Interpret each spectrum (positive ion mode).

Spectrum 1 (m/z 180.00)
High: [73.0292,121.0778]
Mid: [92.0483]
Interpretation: Reads as inorganic or metal-containing ion. A better scan would help confirm this. Confidence 0.78. Retention 311 s.

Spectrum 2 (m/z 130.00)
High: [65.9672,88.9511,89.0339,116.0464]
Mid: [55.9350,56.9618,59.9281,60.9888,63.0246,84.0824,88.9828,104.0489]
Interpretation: Reads as inorganic or metal-containing ion. A better scan would help confirm this. Confidence 0.78. Retention 323 s.

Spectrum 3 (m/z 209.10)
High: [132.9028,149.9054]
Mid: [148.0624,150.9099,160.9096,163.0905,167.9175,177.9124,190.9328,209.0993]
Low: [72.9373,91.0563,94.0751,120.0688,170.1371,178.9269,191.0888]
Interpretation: Reads as inorganic or metal-containing ion. Confidence 0.80. The spectrum may be mixed. Retention 292 s.

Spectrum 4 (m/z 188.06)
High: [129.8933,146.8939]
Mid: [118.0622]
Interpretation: Reads as inorganic or metal-containing ion. A better scan would help confirm this. Confidence 0.78. Retention 312 s.

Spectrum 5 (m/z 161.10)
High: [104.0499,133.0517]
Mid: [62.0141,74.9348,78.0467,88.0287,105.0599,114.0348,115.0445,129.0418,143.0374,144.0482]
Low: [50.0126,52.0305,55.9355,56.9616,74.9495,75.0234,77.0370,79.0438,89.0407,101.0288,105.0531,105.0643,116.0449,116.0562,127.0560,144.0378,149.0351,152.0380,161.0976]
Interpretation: Reads as inorganic or metal-containing ion. A better scan would help confirm this. Confidence 0.78. Retention 322 s.

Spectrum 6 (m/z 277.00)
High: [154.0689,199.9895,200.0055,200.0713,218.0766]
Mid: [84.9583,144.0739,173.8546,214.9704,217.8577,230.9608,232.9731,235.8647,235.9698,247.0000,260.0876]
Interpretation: Reads as inorganic or metal-containing ion. A better scan would help confirm this. Confidence 0.78. Retention 322 s.

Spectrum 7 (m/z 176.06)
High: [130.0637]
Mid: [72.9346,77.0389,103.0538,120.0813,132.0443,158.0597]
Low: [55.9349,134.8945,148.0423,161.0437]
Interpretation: Reads as inorganic or metal-containing ion. A better scan would help confirm this. Confidence 0.78. Retention 283 s.

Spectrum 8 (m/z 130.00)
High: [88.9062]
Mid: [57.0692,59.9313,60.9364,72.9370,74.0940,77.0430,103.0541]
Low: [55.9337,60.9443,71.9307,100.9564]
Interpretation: Reads as inorganic or metal-containing ion. Confidence 0.80. Retention 285 s.

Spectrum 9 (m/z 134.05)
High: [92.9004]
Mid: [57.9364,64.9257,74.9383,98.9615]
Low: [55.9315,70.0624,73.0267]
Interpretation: Reads as inorganic or metal-containing ion. Confidence 0.80. Retention 291 s.

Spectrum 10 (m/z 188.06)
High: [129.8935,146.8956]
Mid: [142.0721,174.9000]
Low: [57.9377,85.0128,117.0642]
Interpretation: Reads as inorganic or metal-containing ion. Confidence 0.80. Retention 305 s.

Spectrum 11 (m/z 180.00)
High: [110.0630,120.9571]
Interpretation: Reads as inorganic or metal-containing ion. A better scan would help confirm this. Confidence 0.78. Retention 294 s.

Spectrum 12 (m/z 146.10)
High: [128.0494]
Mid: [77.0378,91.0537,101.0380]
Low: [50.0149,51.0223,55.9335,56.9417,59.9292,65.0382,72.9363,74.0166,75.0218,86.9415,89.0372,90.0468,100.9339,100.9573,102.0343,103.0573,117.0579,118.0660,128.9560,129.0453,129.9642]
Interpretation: Reads as inorganic or metal-containing ion. A better scan would help confirm this. Confidence 0.78. Retention 322 s.

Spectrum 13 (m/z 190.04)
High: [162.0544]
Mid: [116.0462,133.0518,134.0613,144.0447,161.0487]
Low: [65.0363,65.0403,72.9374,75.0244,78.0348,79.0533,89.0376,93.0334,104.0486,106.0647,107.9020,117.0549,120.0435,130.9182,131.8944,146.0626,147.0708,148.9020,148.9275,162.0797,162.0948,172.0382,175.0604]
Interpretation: Reads as inorganic or metal-containing ion. A better scan would help confirm this. Confidence 0.78. Retention 309 s.

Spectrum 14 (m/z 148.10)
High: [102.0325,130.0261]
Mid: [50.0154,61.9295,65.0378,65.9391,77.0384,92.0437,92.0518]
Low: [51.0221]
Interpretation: Reads as inorganic or metal-containing ion. A better scan would help confirm this. Confidence 0.78. Retention 317 s.

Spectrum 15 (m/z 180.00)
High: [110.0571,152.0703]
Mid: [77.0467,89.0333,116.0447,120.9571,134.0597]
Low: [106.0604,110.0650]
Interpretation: Reads as inorganic or metal-containing ion. A better scan would help confirm this. Confidence 0.78. Retention 297 s.

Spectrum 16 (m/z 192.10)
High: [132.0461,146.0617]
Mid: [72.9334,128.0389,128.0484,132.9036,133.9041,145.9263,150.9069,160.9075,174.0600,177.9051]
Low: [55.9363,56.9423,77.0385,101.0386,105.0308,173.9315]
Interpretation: Reads as inorganic or metal-containing ion. A better scan would help confirm this. Confidence 0.78. The spectrum may be mixed. Retention 293 s.

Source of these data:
Mass spectrometer: ABI Sciex 5600 TripleTOF
Study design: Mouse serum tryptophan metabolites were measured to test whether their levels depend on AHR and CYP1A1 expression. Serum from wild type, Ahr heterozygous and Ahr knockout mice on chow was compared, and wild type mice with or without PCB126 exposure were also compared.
Run type: standard
This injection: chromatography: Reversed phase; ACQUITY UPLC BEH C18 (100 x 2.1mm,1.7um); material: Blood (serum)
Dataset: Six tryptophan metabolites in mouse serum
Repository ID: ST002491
